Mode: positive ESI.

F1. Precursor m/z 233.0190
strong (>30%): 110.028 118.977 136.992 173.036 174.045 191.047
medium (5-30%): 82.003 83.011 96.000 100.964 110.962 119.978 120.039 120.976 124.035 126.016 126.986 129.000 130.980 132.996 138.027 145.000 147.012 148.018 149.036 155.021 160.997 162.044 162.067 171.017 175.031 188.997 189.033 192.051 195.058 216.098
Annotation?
Probably not a sample metabolite as such: calcium adduct ion, CaC10H11NOS+. (p = 0.57). Elutes at 0.4 min.

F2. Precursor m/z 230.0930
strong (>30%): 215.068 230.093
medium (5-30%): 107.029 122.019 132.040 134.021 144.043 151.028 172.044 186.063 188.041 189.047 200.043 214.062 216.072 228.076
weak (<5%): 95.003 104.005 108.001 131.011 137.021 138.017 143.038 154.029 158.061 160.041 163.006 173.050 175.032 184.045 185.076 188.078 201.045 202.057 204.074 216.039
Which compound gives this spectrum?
Tentative composition C12H12N3O2+. (p = 0.57). Elutes at 1.4 min.
Annotated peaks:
  144.043 C9H6NO+ (loss of C3H6N2O)
  158.061 C10H8NO+ (loss of C2H4N2O)
  214.062 C11H8N3O2+ (loss of CH4)
  215.068 C11H9N3O2+•
  230.093 precursor

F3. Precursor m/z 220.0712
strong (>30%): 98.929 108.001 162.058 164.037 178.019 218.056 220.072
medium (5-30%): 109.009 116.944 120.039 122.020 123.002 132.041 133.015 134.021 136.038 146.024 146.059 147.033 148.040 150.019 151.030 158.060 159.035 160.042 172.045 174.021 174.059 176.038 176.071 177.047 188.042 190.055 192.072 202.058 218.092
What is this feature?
Likely formula C10H9N3O3 ([M+H]+, ion C10H10N3O3+). Much of the strong signal is not assigned to this ion. Elutes at 1.1 min.

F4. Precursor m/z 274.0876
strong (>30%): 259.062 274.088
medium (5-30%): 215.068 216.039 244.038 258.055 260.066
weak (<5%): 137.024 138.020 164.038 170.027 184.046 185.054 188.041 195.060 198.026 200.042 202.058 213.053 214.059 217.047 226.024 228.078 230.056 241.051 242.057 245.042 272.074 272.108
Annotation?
Ranked ion formulas (unconfirmed): C18H12NO2+ 0.72. If right, neutral C18H11NO2, [M+H]+. Elutes at 0.7 min.

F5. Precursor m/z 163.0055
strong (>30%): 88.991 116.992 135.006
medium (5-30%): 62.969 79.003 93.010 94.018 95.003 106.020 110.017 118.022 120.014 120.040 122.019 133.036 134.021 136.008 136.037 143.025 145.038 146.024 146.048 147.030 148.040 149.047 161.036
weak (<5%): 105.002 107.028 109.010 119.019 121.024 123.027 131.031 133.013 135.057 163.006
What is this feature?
Reads as metal adduct ion. (p = 0.54). Elutes at 1.3 min.

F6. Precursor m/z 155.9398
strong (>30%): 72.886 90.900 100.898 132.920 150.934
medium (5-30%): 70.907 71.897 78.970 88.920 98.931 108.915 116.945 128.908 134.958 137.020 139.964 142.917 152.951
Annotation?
Reads as inorganic or metal-containing ion. (p = 0.80). Elutes at 0.1 min.

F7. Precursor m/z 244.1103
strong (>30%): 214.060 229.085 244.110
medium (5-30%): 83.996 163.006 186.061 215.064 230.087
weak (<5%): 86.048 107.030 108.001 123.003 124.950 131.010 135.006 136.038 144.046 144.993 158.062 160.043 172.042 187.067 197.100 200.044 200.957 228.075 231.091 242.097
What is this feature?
Ranked ion formulas (unconfirmed): C13H14N3O2+ 0.11. Elutes at 2.0 min.

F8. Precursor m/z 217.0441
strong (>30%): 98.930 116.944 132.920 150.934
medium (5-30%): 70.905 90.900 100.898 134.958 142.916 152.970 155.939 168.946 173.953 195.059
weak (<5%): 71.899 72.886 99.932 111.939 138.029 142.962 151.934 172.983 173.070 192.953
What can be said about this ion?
Reads as inorganic or metal-containing ion. (p = 0.80). Elutes at 0.2 min.

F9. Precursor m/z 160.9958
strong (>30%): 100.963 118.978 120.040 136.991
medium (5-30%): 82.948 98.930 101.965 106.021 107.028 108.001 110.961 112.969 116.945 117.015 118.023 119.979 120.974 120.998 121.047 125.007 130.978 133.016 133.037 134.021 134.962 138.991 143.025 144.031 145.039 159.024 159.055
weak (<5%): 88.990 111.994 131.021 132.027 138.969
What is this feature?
Reads as inorganic or metal-containing ion. A better scan would help confirm this. (p = 0.68). Elutes at 0.4 min.

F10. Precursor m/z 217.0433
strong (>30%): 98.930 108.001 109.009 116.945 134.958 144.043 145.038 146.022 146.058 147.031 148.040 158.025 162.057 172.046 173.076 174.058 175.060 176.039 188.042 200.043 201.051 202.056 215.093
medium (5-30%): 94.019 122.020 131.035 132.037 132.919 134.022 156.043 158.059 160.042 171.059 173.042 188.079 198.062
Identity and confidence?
Reads as inorganic or metal-containing ion. A better scan would help confirm this. (p = 0.72). Elutes at 2.1 min.

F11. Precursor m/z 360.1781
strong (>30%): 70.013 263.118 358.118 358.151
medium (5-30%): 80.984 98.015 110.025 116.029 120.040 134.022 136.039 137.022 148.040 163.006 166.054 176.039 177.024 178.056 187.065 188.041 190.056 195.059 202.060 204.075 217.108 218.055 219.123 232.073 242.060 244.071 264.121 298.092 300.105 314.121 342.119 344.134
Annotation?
Probably not a sample metabolite as such: calcium adduct ion, CaC12H31N3O5Na+. (p = 0.58). Elutes at 2.6 min.

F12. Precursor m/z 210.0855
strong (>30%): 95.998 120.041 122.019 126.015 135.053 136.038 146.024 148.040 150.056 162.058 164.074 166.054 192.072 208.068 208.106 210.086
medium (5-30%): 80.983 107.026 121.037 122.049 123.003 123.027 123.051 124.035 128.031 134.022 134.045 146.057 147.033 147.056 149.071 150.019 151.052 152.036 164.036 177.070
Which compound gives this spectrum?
Losses from the precursor: C2H5NO2 to 135.053. Elutes at 1.0 min.

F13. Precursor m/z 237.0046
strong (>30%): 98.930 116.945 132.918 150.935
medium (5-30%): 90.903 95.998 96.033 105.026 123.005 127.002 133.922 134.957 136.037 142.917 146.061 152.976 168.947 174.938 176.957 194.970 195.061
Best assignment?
Reads as inorganic or metal-containing ion. (p = 0.80). Elutes at 0.1 min.

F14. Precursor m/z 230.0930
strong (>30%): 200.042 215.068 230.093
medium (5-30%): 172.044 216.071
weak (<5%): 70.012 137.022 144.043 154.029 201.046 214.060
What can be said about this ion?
Tentative composition C12H12N3O2+. (p = 0.66). Elutes at 0.7 min.
Annotated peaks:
  214.060 C11H8N3O2+ (loss of CH4)
  215.068 C11H9N3O2+•
  230.093 precursor

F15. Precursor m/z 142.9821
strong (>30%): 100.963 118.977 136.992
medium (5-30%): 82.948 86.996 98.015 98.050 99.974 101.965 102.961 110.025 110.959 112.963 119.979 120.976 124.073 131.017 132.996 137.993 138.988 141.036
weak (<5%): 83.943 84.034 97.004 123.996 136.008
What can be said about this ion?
Reads as inorganic or metal-containing ion. (p = 0.80). Elutes at 0.4 min.

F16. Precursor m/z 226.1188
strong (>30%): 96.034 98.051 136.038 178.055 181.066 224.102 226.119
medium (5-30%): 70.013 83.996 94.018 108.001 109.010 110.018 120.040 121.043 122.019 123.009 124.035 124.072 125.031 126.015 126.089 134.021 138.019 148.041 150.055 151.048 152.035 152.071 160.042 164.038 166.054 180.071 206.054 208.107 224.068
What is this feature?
Tentative composition C10H16N3O3+. Much of the strong signal is not assigned to this ion. Elutes at 0.6 min.

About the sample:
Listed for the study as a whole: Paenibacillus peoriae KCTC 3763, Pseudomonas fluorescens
MS platform: impact HD
Extract: 50% methanol in water
Time: day 1
Material: ground coffee culture extract
Study: Paenibacillus and Pseudomonas | coffee culture | MS POS
